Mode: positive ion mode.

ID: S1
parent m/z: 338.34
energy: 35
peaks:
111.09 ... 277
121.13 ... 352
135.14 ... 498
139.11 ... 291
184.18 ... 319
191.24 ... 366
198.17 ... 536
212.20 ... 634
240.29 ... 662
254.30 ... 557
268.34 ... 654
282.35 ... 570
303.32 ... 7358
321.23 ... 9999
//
Composition C22H44NO+; not identified further. A better scan would help confirm this. Eluted at 42.2 min.

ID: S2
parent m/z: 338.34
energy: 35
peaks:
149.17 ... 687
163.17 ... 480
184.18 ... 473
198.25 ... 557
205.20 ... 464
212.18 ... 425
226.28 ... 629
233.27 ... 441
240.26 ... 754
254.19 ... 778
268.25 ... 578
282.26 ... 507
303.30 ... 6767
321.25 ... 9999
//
Composition C22H44NO+; not identified further. A better scan would help confirm this. Eluted at 42.2 min.

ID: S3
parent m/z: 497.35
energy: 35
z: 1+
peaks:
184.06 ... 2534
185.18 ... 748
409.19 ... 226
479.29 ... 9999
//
Tentative composition C24H51NO7P+. What was isolated is the M+1 isotope of that ion. Eluted at 43.0 min.

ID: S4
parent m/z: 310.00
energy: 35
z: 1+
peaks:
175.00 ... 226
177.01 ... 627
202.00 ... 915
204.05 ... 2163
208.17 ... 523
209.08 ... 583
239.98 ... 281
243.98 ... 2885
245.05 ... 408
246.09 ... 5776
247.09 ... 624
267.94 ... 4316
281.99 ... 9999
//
Reads as inorganic or metal-containing ion. A better scan would help confirm this. Eluted at 55.1 min.

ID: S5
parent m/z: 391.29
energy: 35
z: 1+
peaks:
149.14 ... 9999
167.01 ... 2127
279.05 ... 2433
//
Reads as siloxane background ion. A better scan would help confirm this. Eluted at 50.2 min.

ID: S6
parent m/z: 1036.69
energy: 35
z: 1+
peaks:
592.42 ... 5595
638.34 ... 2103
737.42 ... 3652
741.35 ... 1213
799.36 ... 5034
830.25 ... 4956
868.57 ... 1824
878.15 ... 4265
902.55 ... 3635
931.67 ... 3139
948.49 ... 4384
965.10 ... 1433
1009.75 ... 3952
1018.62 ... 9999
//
Tentative composition C53H94N7O13+. A better scan would help confirm this. Eluted at 50.0 min.

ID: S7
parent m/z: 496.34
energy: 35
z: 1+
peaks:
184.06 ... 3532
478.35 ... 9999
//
Tentative composition C24H51NO7P+. A better scan would help confirm this. Eluted at 43.0 min.

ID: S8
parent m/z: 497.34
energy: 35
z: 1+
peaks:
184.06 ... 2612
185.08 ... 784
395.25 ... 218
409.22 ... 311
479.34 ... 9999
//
Tentative composition C24H51NO7P+. What was isolated is the M+1 isotope of that ion. Eluted at 43.0 min.

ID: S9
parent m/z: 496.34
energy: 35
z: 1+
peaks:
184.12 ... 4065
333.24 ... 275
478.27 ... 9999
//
Tentative composition C24H51NO7P+. A better scan would help confirm this. Eluted at 43.1 min.

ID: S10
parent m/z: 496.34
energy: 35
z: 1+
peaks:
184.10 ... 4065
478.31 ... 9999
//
Tentative composition C24H51NO7P+. A better scan would help confirm this. Eluted at 42.9 min.

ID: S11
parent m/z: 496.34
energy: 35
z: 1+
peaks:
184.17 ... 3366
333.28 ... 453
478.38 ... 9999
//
Composition C24H51NO7P+; not identified further. A better scan would help confirm this. Eluted at 43.2 min.

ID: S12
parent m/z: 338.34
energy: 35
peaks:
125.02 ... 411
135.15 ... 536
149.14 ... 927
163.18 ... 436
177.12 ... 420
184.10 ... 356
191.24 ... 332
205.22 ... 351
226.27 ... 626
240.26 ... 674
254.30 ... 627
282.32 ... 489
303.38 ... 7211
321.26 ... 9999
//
Composition C22H44NO+; not identified further. A better scan would help confirm this. Eluted at 42.0 min.

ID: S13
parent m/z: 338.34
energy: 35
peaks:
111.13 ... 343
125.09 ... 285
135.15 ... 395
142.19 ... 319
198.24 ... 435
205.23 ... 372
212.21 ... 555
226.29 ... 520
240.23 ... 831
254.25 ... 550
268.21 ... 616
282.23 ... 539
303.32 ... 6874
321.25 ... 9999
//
Composition C22H44NO+; not identified further. A better scan would help confirm this. Eluted at 42.1 min.

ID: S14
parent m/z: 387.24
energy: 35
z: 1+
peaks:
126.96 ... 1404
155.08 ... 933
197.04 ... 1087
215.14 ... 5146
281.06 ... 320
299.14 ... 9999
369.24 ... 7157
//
[M+H]+ of C21H30N4O3; best candidate, uncertain: CCCCn1c(=O)c2[nH]c(C34CC5CC(CC3C5)C4)nc2n(CCCO)c1=O. Eluted at 44.2 min.

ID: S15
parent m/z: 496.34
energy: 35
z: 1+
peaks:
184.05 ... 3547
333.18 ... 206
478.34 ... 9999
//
Tentative composition C24H51NO7P+. A better scan would help confirm this. Eluted at 43.1 min.

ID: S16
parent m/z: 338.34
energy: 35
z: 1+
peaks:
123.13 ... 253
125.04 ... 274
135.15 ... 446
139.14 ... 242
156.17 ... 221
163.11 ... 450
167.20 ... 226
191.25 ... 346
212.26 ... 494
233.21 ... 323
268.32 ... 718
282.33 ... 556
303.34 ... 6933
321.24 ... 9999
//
Composition C22H44NO+; not identified further. A better scan would help confirm this. Eluted at 42.0 min.

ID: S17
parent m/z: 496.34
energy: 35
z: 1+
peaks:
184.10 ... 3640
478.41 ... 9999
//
Tentative composition C24H51NO7P+. A better scan would help confirm this. Eluted at 43.0 min.

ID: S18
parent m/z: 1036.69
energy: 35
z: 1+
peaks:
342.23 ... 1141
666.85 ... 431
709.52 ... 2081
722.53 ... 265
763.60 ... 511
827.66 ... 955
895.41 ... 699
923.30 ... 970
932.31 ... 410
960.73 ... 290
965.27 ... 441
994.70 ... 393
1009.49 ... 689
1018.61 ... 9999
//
Tentative composition C53H94N7O13+. Eluted at 49.9 min.

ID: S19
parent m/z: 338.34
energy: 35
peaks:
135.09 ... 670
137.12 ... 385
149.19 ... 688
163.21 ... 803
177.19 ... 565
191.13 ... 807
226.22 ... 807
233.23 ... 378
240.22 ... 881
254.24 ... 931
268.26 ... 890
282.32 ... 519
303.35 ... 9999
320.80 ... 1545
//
Composition C22H44NO+; not identified further. A better scan would help confirm this. Eluted at 42.0 min.

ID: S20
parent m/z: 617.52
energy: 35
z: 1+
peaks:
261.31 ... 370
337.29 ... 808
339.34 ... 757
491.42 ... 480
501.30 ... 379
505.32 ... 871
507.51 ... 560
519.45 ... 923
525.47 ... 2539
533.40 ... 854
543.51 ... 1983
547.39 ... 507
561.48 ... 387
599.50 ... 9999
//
Tentative composition C39H69O5+. Eluted at 53.7 min.

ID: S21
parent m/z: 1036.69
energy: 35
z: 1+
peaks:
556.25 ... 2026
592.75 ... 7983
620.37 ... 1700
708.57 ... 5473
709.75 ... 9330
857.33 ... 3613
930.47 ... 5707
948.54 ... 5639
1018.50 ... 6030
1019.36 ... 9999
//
Tentative composition C53H94N7O13+. A better scan would help confirm this. Eluted at 50.6 min.

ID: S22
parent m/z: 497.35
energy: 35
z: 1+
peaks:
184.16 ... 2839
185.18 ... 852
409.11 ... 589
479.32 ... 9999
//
Tentative composition C24H51NO7P+. What was isolated is the M+1 isotope of that ion. Eluted at 42.9 min.

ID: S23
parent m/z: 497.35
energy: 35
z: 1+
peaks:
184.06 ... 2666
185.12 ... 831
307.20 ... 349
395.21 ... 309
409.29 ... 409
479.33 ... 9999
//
Tentative composition C24H51NO7P+. What was isolated is the M+1 isotope of that ion. Eluted at 43.0 min.

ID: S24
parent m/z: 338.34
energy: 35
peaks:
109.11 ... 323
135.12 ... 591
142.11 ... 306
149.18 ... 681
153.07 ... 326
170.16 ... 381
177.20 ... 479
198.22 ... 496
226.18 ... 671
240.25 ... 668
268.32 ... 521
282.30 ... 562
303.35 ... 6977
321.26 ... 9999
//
Composition C22H44NO+; not identified further. A better scan would help confirm this. Eluted at 42.2 min.

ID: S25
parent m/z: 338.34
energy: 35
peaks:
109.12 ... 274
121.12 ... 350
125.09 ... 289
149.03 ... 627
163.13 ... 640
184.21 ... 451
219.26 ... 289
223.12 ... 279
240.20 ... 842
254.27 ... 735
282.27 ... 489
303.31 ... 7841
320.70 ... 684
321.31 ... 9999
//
Composition C22H44NO+; not identified further. A better scan would help confirm this. Eluted at 42.1 min.

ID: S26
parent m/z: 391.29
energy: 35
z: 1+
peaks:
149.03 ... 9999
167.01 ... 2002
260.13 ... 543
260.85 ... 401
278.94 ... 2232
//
Reads as siloxane background ion. A better scan would help confirm this. Eluted at 50.1 min.

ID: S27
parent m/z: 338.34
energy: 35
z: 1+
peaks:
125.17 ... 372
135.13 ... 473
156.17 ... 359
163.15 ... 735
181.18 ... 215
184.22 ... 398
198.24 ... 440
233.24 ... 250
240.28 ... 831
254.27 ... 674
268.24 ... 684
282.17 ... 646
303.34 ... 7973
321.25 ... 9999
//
Composition C22H44NO+; not identified further. A better scan would help confirm this. Eluted at 42.0 min.

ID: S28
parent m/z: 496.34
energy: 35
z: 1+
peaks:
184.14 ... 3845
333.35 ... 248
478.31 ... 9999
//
Tentative composition C24H51NO7P+. A better scan would help confirm this. Eluted at 43.2 min.

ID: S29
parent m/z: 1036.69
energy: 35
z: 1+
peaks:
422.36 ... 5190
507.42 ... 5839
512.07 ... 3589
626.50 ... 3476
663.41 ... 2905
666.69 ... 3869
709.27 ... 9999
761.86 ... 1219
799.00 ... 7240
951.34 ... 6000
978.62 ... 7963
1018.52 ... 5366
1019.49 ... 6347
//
Tentative composition C53H94N7O13+. A better scan would help confirm this. Eluted at 49.9 min.

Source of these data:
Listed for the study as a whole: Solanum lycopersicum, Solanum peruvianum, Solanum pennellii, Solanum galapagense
MS platform: LTQ-FT (Thermo Fisher Scientific)
Sample: tissue: fruit; organism: Solanum pennellii; cultivar: LA0716
Study: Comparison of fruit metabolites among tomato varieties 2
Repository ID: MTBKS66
